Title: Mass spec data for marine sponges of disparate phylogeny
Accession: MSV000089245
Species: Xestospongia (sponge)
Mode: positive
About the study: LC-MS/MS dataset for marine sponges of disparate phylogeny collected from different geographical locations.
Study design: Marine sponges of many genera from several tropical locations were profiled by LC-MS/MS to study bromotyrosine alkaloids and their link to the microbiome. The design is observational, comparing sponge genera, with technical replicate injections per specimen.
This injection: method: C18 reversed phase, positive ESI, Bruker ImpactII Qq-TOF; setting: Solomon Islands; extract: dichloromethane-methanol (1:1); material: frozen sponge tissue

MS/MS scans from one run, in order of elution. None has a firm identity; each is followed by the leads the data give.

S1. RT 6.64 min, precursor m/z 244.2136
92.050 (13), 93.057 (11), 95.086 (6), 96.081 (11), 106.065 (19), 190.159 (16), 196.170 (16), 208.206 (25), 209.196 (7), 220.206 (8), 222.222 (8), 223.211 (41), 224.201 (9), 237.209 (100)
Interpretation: No confident formula. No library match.

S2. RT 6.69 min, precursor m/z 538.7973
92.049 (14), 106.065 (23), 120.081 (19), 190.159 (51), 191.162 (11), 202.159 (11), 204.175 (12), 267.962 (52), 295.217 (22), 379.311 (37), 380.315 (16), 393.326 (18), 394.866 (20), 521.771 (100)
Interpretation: Neutral losses: NH3 to 521.771. Low-mass fragments fit 120.081 C8H10N+, 106.065 C7H8N+, 92.049 C6H6N+. Commonly read as 120.081 (phenylalanine immonium), though other structures fit. No confident formula. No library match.

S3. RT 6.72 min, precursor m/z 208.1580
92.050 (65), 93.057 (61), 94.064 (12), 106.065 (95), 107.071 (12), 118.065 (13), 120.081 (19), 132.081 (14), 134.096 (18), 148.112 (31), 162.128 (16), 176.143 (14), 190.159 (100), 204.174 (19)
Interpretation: Low-mass fragments fit 162.128 C11H16N+, 148.112 C10H14N+, 134.096 C9H12N+. No confident formula. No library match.

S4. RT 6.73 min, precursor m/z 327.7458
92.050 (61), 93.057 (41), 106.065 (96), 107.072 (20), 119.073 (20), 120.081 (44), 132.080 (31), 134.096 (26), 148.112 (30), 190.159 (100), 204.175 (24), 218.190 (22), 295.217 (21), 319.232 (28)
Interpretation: Low-mass fragments fit 120.081 C8H10N+, 106.065 C7H8N+, 92.050 C6H6N+. Commonly read as 120.081 (phenylalanine immonium), though other structures fit. No confident formula. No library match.

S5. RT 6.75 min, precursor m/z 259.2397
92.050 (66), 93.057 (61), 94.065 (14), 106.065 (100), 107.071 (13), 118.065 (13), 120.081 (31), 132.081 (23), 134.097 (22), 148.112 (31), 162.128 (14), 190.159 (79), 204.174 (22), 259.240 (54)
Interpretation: No confident formula. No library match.

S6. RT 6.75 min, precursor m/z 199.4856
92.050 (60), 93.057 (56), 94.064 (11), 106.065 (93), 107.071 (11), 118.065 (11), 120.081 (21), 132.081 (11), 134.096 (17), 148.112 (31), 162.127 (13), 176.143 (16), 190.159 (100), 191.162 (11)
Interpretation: No confident formula. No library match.

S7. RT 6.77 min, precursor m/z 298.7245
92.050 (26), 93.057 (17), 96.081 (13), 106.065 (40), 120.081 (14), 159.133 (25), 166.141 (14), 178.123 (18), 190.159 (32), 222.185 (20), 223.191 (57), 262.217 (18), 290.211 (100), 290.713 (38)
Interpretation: Low-mass fragments fit 96.081 C6H10N+, 92.050 C6H6N+. No confident formula. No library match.

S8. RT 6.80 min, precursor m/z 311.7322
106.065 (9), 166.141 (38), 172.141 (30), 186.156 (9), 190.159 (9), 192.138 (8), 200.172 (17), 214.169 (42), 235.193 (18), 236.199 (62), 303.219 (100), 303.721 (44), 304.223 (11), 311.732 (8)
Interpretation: Low-mass fragments fit 106.065 C7H8N+. No confident formula. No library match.
